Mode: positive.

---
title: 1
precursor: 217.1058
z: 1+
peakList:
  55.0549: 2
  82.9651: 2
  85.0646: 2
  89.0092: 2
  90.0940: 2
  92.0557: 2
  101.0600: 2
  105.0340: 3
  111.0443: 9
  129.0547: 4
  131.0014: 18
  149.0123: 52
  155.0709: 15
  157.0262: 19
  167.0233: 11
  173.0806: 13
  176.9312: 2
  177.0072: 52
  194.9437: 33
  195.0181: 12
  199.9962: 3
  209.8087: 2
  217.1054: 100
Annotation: Best ion formula, uncertain: C9H14N4NaO+. A better scan would help confirm this. Some main peaks are unassigned, so the spectrum may be mixed. RT = 1.2 min

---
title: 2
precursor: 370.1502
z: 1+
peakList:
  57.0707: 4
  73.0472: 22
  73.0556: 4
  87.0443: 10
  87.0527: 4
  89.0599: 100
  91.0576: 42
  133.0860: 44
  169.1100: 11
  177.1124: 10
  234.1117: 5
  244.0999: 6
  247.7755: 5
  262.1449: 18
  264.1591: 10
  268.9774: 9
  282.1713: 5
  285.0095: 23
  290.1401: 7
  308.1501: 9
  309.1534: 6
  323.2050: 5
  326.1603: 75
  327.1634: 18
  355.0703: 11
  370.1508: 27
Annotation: Precursor loses CO2 to 326.1603. Small ions: 89.0599 C4H9O2+, 87.0443 C4H7O2+. Commonly read as 89.0599 (polyethylene glycol unit), though other structures fit. Formula candidates: C17H24NO8+ (score 0.17, explains 60%). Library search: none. RT = 1.0 min

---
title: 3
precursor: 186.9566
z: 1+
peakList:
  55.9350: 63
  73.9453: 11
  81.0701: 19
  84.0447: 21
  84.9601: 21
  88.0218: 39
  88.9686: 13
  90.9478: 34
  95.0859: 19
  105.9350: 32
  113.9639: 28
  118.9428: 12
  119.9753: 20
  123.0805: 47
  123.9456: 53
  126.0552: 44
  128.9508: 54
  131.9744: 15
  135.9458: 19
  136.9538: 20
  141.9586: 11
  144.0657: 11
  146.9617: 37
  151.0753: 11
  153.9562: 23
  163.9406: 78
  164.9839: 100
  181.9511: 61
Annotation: Likely inorganic or metal-containing ion. (p = 0.80). RT = 1.2 min

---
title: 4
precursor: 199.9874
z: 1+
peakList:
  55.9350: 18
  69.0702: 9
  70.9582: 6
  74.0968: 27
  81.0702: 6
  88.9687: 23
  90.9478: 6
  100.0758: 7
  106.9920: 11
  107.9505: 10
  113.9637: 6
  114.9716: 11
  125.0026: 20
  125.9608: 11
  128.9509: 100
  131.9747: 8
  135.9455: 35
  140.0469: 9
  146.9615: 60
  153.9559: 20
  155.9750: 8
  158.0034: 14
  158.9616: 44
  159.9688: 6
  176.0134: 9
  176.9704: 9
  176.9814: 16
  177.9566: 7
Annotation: Likely inorganic or metal-containing ion. (p = 0.80). RT = 1.0 min

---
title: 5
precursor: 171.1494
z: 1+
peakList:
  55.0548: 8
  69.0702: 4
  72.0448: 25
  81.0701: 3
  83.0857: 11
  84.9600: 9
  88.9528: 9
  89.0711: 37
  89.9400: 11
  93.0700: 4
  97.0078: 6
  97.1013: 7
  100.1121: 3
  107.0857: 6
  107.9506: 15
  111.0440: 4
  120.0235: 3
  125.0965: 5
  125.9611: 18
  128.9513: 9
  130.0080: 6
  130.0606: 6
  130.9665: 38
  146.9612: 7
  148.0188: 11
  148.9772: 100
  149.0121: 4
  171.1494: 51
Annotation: Best ion formula, uncertain: C9H19N2O+. Some main peaks are unassigned, so the spectrum may be mixed. RT = 1.0 min

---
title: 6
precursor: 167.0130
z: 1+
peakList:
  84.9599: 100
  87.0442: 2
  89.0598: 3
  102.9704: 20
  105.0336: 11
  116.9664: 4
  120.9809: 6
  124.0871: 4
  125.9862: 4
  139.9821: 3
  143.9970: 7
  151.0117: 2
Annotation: Likely inorganic or metal-containing ion. (p = 0.80). RT = 1.0 min

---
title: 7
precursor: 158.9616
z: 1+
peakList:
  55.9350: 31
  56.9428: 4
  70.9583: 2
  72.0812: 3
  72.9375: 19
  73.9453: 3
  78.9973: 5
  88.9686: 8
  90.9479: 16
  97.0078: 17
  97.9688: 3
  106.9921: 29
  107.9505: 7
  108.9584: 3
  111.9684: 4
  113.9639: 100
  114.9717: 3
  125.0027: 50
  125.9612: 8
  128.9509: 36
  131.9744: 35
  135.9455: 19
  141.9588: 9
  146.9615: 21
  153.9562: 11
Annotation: Likely inorganic or metal-containing ion. (p = 0.80). RT = 1.0 min

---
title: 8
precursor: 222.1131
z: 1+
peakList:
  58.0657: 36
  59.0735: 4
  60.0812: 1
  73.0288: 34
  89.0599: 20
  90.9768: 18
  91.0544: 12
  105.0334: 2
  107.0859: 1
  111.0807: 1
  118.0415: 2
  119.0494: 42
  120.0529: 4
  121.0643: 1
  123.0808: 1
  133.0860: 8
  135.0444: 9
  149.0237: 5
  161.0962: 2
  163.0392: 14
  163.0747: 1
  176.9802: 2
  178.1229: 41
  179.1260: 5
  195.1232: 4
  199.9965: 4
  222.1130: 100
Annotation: Best ion formula, uncertain: C12H16NO3+. (p = 0.61). RT = 1.0 min.
Peak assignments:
m/z 58.0657 C3H8N+
m/z 73.0288 C3H5O2+
m/z 91.0544 C7H7+
m/z 119.0494 C8H7O+
m/z 135.0444 C8H7O2+
m/z 149.0237 C8H5O3+
m/z 161.0962 C11H13O+
m/z 163.0392 C9H7O3+
m/z 178.1229 C11H16NO+
m/z 222.1130 C12H16NO3+ precursor

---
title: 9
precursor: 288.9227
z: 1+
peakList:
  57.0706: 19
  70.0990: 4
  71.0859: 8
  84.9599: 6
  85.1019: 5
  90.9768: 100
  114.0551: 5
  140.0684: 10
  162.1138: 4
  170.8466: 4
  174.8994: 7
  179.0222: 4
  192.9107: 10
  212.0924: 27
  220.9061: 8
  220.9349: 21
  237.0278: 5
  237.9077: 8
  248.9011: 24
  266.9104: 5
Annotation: Likely inorganic or metal-containing ion. A better scan would help confirm this. (p = 0.75). RT = 1.2 min

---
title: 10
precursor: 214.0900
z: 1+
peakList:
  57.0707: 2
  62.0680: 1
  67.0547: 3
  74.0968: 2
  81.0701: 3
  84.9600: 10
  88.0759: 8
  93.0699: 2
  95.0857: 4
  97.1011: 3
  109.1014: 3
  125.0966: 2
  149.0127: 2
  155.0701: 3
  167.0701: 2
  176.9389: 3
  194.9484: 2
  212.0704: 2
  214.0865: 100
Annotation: Small ions: 125.0966 C8H13O+, 109.1014 C8H13+, 97.1011 C7H13+, 95.0857 C7H11+, 93.0699 C7H9+, 88.0759 C4H10NO+, 81.0701 C6H9+, 74.0968 C4H12N+, 67.0547 C5H7+, 57.0707 C4H9+. No formula scored well. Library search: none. RT = 1.2 min

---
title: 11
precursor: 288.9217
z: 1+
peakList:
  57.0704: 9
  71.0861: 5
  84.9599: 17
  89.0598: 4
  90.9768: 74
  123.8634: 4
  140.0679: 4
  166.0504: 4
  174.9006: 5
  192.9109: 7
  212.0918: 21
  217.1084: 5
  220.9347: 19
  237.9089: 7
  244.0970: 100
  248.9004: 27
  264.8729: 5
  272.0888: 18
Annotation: Likely inorganic or metal-containing ion. A better scan would help confirm this. (p = 0.78). RT = 1.0 min

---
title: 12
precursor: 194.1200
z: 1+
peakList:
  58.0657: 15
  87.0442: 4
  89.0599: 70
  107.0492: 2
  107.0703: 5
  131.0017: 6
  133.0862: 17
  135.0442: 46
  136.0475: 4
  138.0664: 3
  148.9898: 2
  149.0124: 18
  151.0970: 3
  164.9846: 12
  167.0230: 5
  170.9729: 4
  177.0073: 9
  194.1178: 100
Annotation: C11H16NO2+; most likely C11H15NO2 as [M+H]+. No structure assigned. (p = 0.87). RT = 1.1 min.
Peak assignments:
m/z 58.0657 C3H8N+
m/z 87.0442 C4H7O2+
m/z 135.0442 C8H7O2+
m/z 194.1178 C11H16NO2+ precursor

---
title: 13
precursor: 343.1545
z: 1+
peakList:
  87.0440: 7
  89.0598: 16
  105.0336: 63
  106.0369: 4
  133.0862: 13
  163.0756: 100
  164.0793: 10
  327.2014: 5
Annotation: [M+H]+ of C20H22O5; best candidate, uncertain: Di(propylene glycol) dibenzoate, CC(COCC(C)OC(=O)c1ccccc1)OC(=O)c1ccccc1. Class: Benzene and substituted derivatives. (p = 0.60). RT = 1.0 min.
Ranked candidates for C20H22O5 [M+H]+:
0.60 Di(propylene glycol) dibenzoate, CC(COCC(C)OC(=O)c1ccccc1)OC(=O)c1ccccc1
0.11 2-(2-benzoyloxypropoxy)propyl benzoate, CC(COC(=O)c1ccccc1)OCC(C)OC(=O)c1ccccc1
0.10 3-(3-benzoyloxypropoxy)propyl benzoate, O=C(OCCCOCCCOC(=O)c1ccccc1)c1ccccc1
0.09 2-(1-benzoyloxypropan-2-yloxy)propyl benzoate, CC(COC(=O)c1ccccc1)OC(C)COC(=O)c1ccccc1
0.10 not listed
Peak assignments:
m/z 87.0440 C4H7O2+
m/z 105.0336 C7H5O+
m/z 163.0756 C10H11O2+

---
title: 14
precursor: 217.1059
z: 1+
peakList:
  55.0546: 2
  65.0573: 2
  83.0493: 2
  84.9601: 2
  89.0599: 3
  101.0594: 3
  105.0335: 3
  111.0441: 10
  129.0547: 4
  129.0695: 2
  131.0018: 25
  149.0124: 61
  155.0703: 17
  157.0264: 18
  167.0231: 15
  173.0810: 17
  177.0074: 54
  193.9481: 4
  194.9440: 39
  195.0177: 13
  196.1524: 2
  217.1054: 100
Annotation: Best ion formula, uncertain: C9H14N4NaO+. A better scan would help confirm this. Some main peaks are unassigned, so the spectrum may be mixed. RT = 1.0 min

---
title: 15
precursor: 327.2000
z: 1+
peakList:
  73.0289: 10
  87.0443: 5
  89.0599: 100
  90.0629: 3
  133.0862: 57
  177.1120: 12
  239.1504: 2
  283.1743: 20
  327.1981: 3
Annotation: [M+H]+ of C14H30O8; best candidate, uncertain: heptaethylene glycol, OCCOCCOCCOCCOCCOCCOCCO. Class: Organooxygen compounds. (p = 0.59). RT = 1.1 min.
Ranked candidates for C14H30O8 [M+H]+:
0.59 heptaethylene glycol, OCCOCCOCCOCCOCCOCCOCCO
0.41 not listed
Peak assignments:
m/z 73.0289 C3H5O2+
m/z 87.0443 C4H7O2+
m/z 89.0599 C4H9O2+
m/z 133.0862 C6H13O3+
m/z 177.1120 C8H17O4+
m/z 283.1743 C12H27O7+
m/z 327.1981 C14H31O8+ precursor

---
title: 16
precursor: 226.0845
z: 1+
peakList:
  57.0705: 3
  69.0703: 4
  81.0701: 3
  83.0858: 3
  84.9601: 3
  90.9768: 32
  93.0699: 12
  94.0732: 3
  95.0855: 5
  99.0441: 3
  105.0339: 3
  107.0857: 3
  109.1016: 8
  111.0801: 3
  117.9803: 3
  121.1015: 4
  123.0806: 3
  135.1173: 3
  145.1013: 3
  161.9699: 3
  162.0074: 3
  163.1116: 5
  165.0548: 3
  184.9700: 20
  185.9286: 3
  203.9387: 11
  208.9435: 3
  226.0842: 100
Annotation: Ion formula C12H13NNaO2+; adduct and structure open. Another ion of the same compound would help confirm this. RT = 1.0 min

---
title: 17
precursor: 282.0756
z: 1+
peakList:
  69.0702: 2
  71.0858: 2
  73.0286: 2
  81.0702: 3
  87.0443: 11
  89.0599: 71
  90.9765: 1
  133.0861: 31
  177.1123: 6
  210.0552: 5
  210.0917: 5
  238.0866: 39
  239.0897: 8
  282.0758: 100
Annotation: Best ion formula, uncertain: C16H12NO4+. RT = 1.1 min

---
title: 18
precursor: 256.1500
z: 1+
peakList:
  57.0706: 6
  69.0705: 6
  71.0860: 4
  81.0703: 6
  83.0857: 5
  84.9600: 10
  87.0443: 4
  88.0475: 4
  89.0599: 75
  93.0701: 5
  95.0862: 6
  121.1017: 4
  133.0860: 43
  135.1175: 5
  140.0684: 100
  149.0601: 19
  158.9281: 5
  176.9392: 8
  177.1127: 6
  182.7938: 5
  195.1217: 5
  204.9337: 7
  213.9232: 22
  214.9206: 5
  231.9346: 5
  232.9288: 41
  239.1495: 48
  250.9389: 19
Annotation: Small ions: 135.1175 C10H15+, 95.0862 C7H11+, 89.0599 C4H9O2+, 81.0703 C6H9+, 69.0705 C5H9+, 57.0706 C4H9+. Commonly read as 89.0599 (polyethylene glycol unit), though other structures fit. No formula scored well. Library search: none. RT = 1.1 min

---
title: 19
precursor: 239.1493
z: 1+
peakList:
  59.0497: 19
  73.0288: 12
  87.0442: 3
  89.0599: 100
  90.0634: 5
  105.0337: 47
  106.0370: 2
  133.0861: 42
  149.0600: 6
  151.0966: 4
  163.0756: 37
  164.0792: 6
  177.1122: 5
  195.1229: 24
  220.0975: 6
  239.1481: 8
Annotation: Likely pentaethylene glycol, OCCOCCOCCOCCOCCO or a close isomer (C10H22O6, [M+H]+). Class: Organooxygen compounds. (p = 0.73). RT = 1.1 min.
Ranked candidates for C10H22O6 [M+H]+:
0.45 pentaethylene glycol, OCCOCCOCCOCCOCCO
0.55 not listed
Peak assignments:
m/z 59.0497 C3H7O+
m/z 73.0288 C3H5O2+
m/z 89.0599 C4H9O2+
m/z 105.0337 C7H5O+
m/z 133.0861 C6H13O3+
m/z 151.0966 C6H15O4+
m/z 177.1122 C8H17O4+
m/z 195.1229 C8H19O5+
m/z 239.1481 C10H23O6+ precursor

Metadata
Species: Homo sapiens
Acquired on: Q Exactive
Study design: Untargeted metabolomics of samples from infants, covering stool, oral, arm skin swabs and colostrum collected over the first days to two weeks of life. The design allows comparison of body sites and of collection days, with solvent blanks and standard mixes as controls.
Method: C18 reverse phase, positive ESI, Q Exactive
Extract: ethanol-water (9:1)
Run type: standard
Accession: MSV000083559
